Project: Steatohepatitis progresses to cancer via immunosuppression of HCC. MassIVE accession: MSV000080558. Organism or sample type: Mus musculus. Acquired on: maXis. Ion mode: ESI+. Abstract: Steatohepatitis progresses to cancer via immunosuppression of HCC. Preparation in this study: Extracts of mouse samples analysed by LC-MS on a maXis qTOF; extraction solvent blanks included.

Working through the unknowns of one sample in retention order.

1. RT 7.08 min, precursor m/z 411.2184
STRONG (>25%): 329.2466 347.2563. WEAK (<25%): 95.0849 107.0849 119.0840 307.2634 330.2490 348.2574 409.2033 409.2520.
Tentative composition C20H36NaO5S+. A better scan would help confirm this.

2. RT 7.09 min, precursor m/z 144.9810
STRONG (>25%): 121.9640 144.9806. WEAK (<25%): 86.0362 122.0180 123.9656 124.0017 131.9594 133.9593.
Reads as inorganic or metal-containing ion.

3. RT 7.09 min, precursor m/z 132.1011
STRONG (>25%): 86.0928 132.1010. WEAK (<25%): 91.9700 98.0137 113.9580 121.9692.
Tentative composition C6H14NO2+. A better scan would help confirm this.

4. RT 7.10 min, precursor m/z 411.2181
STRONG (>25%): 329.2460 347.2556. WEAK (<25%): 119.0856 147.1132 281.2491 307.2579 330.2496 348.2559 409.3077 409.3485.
Tentative composition C20H36NaO5S+.

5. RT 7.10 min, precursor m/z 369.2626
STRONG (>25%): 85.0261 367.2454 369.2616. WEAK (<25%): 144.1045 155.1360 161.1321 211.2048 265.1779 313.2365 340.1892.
Tentative composition C21H37O5+.

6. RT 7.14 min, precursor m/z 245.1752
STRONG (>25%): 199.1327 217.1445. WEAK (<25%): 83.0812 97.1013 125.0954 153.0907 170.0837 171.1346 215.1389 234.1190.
Tentative composition C13H25O4+. A better scan would help confirm this.

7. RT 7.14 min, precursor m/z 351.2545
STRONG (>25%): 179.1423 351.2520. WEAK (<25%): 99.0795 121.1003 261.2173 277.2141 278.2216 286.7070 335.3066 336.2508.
Tentative composition C21H35O4+. A better scan would help confirm this.

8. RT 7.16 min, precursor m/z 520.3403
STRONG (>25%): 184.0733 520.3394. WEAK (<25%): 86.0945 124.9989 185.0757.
Likely the lipid LPC 18:2 (C26H50NO7P, [M+H]+).
Annotated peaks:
124.9989 C2H6O4P+
184.0733 C5H15NO4P+
520.3394 C26H51NO7P+ precursor

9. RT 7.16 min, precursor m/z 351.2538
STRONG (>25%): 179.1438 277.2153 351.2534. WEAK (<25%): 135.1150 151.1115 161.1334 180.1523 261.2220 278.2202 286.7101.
Tentative composition C21H35O4+.

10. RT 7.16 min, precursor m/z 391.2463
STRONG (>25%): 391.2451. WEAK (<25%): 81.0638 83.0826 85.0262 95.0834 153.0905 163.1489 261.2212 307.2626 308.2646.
Tentative composition C23H35O5+. A better scan would help confirm this.

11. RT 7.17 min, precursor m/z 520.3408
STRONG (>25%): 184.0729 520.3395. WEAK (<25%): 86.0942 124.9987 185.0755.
Likely the lipid LPC 18:2 (C26H50NO7P, [M+H]+).
Annotated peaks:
124.9987 C2H6O4P+
184.0729 C5H15NO4P+
520.3395 C26H51NO7P+ precursor

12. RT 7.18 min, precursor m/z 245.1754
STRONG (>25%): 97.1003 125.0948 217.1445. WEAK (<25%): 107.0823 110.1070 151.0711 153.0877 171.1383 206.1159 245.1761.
Tentative composition C13H25O4+.

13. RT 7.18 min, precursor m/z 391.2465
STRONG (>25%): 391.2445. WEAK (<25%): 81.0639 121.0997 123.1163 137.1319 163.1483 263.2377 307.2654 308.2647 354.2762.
Tentative composition C23H35O5+. A better scan would help confirm this.

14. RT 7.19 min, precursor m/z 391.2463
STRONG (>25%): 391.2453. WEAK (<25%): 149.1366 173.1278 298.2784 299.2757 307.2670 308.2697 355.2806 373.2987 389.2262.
Tentative composition C23H35O5+. A better scan would help confirm this.

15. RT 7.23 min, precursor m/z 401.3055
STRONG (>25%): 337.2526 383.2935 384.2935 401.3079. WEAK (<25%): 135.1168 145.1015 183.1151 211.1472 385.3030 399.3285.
Neutral losses: H2O to 383.2935. Formula candidates: C26H41O3+, score 0.90. If C26H41O3+: fragment formulas: 383.2935 C26H39O2+, 337.2526 C24H33O+, 211.1472 C16H19+, 145.1015 C11H13+, 135.1168 C10H15+.
